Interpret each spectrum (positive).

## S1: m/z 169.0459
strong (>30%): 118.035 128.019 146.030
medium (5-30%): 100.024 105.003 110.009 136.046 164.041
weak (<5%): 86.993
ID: Reads as magnesium adduct ion (MgC5H9N2O3+). (p = 0.93). RT 33 s.

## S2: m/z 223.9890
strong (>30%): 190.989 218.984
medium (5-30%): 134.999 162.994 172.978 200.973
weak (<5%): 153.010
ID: Reads as metal adduct ion. (p = 0.58). RT 34 s.

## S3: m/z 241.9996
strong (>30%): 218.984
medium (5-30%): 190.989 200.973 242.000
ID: Reads as inorganic or metal-containing ion. (p = 0.80). RT 34 s.

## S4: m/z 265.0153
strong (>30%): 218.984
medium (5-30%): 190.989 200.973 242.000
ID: Reads as metal adduct ion. (p = 0.66). RT 35 s.

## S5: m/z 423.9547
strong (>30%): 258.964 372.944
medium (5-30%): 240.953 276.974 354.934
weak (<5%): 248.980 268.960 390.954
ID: Reads as inorganic or metal-containing ion. (p = 0.80). RT 35 s.

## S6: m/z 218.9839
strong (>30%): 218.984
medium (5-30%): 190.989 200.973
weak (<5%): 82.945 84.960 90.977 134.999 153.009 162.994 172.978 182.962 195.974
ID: Reads as inorganic or metal-containing ion. (p = 0.80). RT 35 s.

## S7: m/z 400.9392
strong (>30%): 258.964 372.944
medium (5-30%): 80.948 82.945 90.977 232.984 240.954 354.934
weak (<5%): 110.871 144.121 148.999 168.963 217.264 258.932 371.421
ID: Reads as inorganic or metal-containing ion. (p = 0.80). RT 35 s.

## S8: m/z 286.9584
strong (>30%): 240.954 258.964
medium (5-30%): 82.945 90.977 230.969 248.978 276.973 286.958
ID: Reads as inorganic or metal-containing ion. (p = 0.80). RT 35 s.

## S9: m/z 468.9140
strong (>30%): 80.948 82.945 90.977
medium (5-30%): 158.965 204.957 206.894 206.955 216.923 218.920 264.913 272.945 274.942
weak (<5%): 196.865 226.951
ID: Reads as inorganic or metal-containing ion. (p = 0.80). RT 36 s.

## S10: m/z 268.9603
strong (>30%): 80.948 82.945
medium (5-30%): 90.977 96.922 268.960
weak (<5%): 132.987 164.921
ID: Reads as inorganic or metal-containing ion. (p = 0.80). RT 36 s.

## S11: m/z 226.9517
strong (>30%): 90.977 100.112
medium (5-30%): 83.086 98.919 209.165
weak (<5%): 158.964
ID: Reads as inorganic or metal-containing ion. A better scan would help confirm this. (p = 0.78). RT 37 s.

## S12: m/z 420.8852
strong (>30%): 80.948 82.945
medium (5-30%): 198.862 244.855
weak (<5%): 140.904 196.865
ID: Reads as inorganic or metal-containing ion. (p = 0.80). RT 37 s.

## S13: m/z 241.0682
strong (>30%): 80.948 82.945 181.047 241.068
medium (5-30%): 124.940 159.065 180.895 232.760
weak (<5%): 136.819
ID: Composition C9H14NaO6+; not identified further. A better scan would help confirm this. RT 37 s.

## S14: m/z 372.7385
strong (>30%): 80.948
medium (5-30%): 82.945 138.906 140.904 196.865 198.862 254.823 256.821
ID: Reads as inorganic or metal-containing ion. (p = 0.80). RT 39 s.

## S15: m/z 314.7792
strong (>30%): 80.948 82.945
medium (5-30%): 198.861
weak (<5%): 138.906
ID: Reads as inorganic or metal-containing ion. (p = 0.80). RT 40 s.

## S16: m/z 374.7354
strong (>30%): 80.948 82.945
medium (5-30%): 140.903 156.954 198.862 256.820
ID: Reads as inorganic or metal-containing ion. (p = 0.80). RT 40 s.

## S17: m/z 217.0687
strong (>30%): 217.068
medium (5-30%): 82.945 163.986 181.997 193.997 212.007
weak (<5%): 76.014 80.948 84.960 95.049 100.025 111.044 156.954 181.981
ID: Ion formula probably C7H14NaO6+. This ion alone may not settle the call. RT 41 s.

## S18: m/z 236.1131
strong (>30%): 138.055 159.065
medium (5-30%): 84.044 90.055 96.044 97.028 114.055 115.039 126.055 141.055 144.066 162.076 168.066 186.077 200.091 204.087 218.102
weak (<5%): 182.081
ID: C9H18NO6+; most likely C9H17NO6 as [M+H]+. No structure assigned. (p = 0.88). RT 50 s.
Peaks:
218.102 C9H16NO5+
204.087 C8H14NO5+
200.091 C9H14NO4+
186.077 C8H12NO4+
182.081 C9H12NO3+
168.066 C8H10NO3+
162.076 C6H12NO4+
159.065 C7H11O4+
144.066 C6H10NO3+
141.055 C7H9O3+
138.055 C7H8NO2+
126.055 C6H8NO2+
115.039 C5H7O3+
114.055 C5H8NO2+
97.028 C5H5O2+
96.044 C5H6NO+
90.055 C3H8NO2+
84.044 C4H6NO+

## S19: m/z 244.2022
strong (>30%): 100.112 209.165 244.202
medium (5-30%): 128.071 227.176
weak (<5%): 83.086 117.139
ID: [M+H]+ of C12H25N3O2; best candidate, uncertain: N'-(6-aminohexyl)hexanediamide, NCCCCCCNC(=O)CCCCC(N)=O. (p = 0.52). RT 66 s.
Ranked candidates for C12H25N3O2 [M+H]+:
N'-(6-aminohexyl)hexanediamide, NCCCCCCNC(=O)CCCCC(N)=O 0.52
none of these 0.48
Peaks:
244.202 C12H26N3O2+ (precursor)
227.176 C12H23N2O2+
209.165 C12H21N2O+
128.071 C6H10NO2+
117.139 C6H17N2+
100.112 C6H14N+

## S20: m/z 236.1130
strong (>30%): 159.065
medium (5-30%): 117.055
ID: Likely triacetin, CC(=O)OCC(COC(C)=O)OC(C)=O (C9H14O6, [M+NH4]+). (p = 0.81). RT 76 s.
Ranked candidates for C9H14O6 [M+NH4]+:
triacetin, CC(=O)OCC(COC(C)=O)OC(C)=O 0.81
1,1-diacetyloxypropan-2-yl acetate, CC(=O)OC(C)C(OC(C)=O)OC(C)=O 0.04
none of these 0.15
Peaks:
159.065 C7H11O4+
117.055 C5H9O3+

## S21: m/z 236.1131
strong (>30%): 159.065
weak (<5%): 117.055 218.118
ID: Likely triacetin, CC(=O)OCC(COC(C)=O)OC(C)=O (C9H14O6, [M+NH4]+). (p = 0.81). RT 113 s.
Ranked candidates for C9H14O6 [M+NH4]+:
triacetin, CC(=O)OCC(COC(C)=O)OC(C)=O 0.81
1,1-diacetyloxypropan-2-yl acetate, CC(=O)OC(C)C(OC(C)=O)OC(C)=O 0.04
none of these 0.15
Peaks:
159.065 C7H11O4+

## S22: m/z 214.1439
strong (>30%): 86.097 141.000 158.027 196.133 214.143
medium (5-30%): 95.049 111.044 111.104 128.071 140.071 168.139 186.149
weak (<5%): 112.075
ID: Composition C11H20NO3+; not identified further. RT 138 s.

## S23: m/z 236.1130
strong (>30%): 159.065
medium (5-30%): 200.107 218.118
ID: Likely triacetin, CC(=O)OCC(COC(C)=O)OC(C)=O (C9H14O6, [M+NH4]+). (p = 0.82). RT 146 s.
Ranked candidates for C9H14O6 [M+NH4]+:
triacetin, CC(=O)OCC(COC(C)=O)OC(C)=O 0.82
1,1-diacetyloxypropan-2-yl acetate, CC(=O)OC(C)C(OC(C)=O)OC(C)=O 0.04
none of these 0.14
Peaks:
159.065 C7H11O4+

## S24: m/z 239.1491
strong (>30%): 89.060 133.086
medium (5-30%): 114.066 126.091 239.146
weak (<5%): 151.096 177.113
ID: Likely pentaethylene glycol, OCCOCCOCCOCCOCCO (C10H22O6, [M+H]+). Class: Organooxygen compounds. (p = 0.89). RT 147 s.
Ranked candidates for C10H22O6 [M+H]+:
pentaethylene glycol, OCCOCCOCCOCCOCCO 0.89
none of these 0.11
Peaks:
239.146 C10H23O6+ (precursor)
177.113 C8H17O4+ (piece *CCOCCOCCOCCO)
133.086 C6H13O3+ (piece *CCOCCOCCO)
89.060 C4H9O2+ (piece *CCOCCO)

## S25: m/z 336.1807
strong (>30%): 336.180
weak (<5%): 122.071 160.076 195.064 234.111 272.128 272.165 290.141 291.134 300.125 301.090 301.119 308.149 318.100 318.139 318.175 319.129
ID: Ion formula probably C18H26NO5+. This spectrum alone may not be enough to confirm it. RT 169 s.

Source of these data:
Source given for the study: environmental samples
Instrument: Q Exactive
Method: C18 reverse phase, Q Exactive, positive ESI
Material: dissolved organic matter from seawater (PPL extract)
Extract: solid phase extraction (PPL), methanol
Dataset: Lab ETNP 2017 and 2018
